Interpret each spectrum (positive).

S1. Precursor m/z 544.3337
major (15-100%): 544.335 [C26H52NNaO7P+ (precursor)]; 485.261 [C23H43NaO7P+ (loss of C3H9N)]; 104.102
minor (0-15%): 486.276; 414.288; 124.993; 105.102
What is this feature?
Probably LPC 18:1, C26H52NO7P, as [M+Na]+. Estimated probability 0.90. Retention 608 s.

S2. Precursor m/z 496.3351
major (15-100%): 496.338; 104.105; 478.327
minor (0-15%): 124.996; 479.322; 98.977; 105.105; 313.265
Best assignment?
Ion formula C24H51NO7P+; adduct and structure open. Retention 616 s.

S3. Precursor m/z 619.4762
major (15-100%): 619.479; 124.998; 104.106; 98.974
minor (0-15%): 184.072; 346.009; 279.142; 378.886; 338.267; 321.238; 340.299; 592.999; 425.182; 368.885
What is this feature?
Probably SM 28:1;O2, C33H67N2O6P, as [M+H]+. Retention 623 s.

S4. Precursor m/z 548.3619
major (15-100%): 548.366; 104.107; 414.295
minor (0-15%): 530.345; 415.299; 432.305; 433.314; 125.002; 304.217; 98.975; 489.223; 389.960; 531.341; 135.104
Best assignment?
By mass alone: 104.107 C5H14NO+. Retention 623 s.

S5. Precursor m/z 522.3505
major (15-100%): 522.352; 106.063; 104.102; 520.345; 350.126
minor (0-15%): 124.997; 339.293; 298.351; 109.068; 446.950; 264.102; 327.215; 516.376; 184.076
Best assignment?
Best ion formula, uncertain: C26H53NO7P+. Retention 639 s.

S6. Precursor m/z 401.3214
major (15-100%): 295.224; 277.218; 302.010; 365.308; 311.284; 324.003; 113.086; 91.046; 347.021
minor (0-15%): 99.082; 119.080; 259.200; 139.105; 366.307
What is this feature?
By mass alone: 119.080 C4H11N2O2+. Retention 644 s.

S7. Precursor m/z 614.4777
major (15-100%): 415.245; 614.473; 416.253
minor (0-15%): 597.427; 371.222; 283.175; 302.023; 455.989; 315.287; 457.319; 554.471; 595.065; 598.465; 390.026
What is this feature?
Ranked ion formulas (unconfirmed): C38H64NO5+ (score 0.08, explains 61%). Retention 645 s.

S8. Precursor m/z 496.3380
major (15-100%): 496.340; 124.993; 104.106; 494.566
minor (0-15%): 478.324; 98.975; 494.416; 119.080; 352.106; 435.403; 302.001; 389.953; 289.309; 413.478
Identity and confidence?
Best ion formula, uncertain: C24H51NO7P+. Retention 647 s.

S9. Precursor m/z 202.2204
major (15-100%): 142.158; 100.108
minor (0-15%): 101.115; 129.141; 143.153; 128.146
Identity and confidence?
No annotation. Retention 650 s.

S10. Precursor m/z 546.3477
major (15-100%): 546.348 [C26H54NNaO7P+ (precursor)]; 487.276 [C23H45NaO7P+ (loss of C3H9N)]; 488.276 [C22H44NNaO7P+ (loss of C4H10)]
minor (0-15%): 104.101; 414.297; 341.306; 159.110; 342.293; 233.986; 337.247 [C17H38O4P+]; 415.269; 103.034; 450.308; 390.191
What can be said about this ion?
Probably LPC 18:0, C26H54NO7P, as [M+Na]+. Estimated probability 0.79. Retention 653 s.

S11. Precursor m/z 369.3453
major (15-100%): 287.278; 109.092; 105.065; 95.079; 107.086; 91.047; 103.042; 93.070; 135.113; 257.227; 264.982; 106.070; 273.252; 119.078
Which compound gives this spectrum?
By mass alone: 107.086 C8H11+, 93.070 C7H9+. Retention 658 s.

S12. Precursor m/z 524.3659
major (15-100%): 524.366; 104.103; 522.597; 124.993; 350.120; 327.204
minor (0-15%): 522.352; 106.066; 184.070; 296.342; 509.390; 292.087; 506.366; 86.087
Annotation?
Best ion formula, uncertain: C26H55NO7P+. Retention 664 s.

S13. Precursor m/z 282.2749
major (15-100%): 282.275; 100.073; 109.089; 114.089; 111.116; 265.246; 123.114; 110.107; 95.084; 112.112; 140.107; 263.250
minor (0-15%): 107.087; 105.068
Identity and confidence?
No annotation. Retention 667 s.

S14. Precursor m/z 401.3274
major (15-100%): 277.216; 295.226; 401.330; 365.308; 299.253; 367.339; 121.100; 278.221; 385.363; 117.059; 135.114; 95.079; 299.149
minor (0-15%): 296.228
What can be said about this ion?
Losses from the precursor: H2S to 367.339, 2 H2O to 365.308. Retention 676 s.

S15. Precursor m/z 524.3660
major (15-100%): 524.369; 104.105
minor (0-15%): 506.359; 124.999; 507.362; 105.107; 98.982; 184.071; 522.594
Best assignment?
Ion formula C26H55NO7P+; adduct and structure open. Retention 685 s.

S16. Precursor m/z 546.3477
major (15-100%): 546.351 [C26H54NNaO7P+ (precursor)]; 487.276 [C23H45NaO7P+ (loss of C3H9N)]; 104.105; 488.282
Best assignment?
A weak lead: LPC 18:0, C26H54NO7P, [M+Na]+. Estimated probability 0.69. Retention 688 s.

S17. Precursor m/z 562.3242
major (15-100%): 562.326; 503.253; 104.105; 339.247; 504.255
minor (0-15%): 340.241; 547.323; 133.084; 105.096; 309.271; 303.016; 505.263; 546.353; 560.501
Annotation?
Best ion formula, uncertain: C26H54KNO7P+. Another ion of the same compound would help confirm this. Retention 689 s.

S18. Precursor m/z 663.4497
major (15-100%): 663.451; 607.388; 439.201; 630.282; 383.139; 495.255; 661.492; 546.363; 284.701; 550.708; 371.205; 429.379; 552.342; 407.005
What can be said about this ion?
C42H64O4P+; most likely C42H63O4P as [M+H]+. No structure assigned. Retention 695 s.

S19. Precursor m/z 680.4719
major (15-100%): 663.449 [C42H64O4P+ (loss of NH3)]; 664.455; 439.201 [C26H32O4P+]; 495.264 [C30H40O4P+]; 383.141 [C22H24O4P+]; 607.387 [C38H56O4P+ (loss of C4H11N)]; 546.351
minor (0-15%): 327.075 [C18H16O4P+]; 440.204; 496.265; 608.393; 665.473; 384.140; 551.315
Which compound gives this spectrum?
Likely Tris(2,4-di-tert-butylphenyl)phosphate, CC(C)(C)c1ccc(OP(=O)(Oc2ccc(C(C)(C)C)cc2C(C)(C)C)Oc2ccc(C(C)(C)C)cc2C(C)(C)C)c(C(C)(C)C)c1 (C42H63O4P, [M+NH4]+). Likely class: Organic phosphoric acids and derivatives. Estimated probability 0.81. Retention 701 s.
Possible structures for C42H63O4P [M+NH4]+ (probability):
Tris(2,4-di-tert-butylphenyl)phosphate, CC(C)(C)c1ccc(OP(=O)(Oc2ccc(C(C)(C)C)cc2C(C)(C)C)Oc2ccc(C(C)(C)C)cc2C(C)(C)C)c(C(C)(C)C)c1 0.81
other 0.19

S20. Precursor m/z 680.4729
major (15-100%): 663.451 [C42H64O4P+ (loss of NH3)]; 664.454; 439.196; 383.139 [C22H24O4P+]; 495.262 [C30H40O4P+]; 607.387 [C38H56O4P+ (loss of C4H11N)]
minor (0-15%): 327.079; 440.205; 546.350; 496.263; 608.388; 665.453; 384.138
What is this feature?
Likely Tris(2,4-di-tert-butylphenyl)phosphate, CC(C)(C)c1ccc(OP(=O)(Oc2ccc(C(C)(C)C)cc2C(C)(C)C)Oc2ccc(C(C)(C)C)cc2C(C)(C)C)c(C(C)(C)C)c1 (C42H63O4P, [M+NH4]+). Likely class: Organic phosphoric acids and derivatives. Estimated probability 0.73. Retention 704 s.
Possible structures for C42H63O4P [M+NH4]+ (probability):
Tris(2,4-di-tert-butylphenyl)phosphate, CC(C)(C)c1ccc(OP(=O)(Oc2ccc(C(C)(C)C)cc2C(C)(C)C)Oc2ccc(C(C)(C)C)cc2C(C)(C)C)c(C(C)(C)C)c1 0.73
other 0.27

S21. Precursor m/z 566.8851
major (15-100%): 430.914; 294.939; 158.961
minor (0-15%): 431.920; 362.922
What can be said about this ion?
Reads as inorganic or metal-containing ion. Estimated probability 0.80. Retention 767 s.

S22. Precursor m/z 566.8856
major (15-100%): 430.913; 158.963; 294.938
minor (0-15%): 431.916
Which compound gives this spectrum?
Reads as inorganic or metal-containing ion. Estimated probability 0.80. Retention 775 s.

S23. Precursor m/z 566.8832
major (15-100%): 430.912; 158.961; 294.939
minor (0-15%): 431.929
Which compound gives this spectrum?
Reads as inorganic or metal-containing ion. Estimated probability 0.80. Retention 778 s.

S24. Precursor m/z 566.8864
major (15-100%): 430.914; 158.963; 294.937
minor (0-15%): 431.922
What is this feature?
Reads as inorganic or metal-containing ion. Estimated probability 0.80. Retention 781 s.

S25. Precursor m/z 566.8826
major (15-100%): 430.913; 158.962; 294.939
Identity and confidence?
Reads as inorganic or metal-containing ion. Estimated probability 0.80. Retention 784 s.

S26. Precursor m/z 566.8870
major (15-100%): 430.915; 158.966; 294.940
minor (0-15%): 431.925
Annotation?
Reads as inorganic or metal-containing ion. Estimated probability 0.80. Retention 787 s.

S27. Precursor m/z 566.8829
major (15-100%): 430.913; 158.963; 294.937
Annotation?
Reads as inorganic or metal-containing ion. Estimated probability 0.80. Retention 793 s.

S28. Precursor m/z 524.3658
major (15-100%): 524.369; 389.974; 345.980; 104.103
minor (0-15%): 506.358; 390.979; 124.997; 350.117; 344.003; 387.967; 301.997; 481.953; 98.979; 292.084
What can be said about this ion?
Best ion formula, uncertain: C26H55NO7P+. Retention 907 s.

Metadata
Organism: Homo sapiens
Mass spectrometer: micrOTOF-Q II
Study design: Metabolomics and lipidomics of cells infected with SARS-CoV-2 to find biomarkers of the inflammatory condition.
Sample: method: HPLC-MS, micrOTOF-Q II
Project: Study on the metabolomics and lipidomics approach of cells infected by SARS-CoV-2 virus (Brazil)
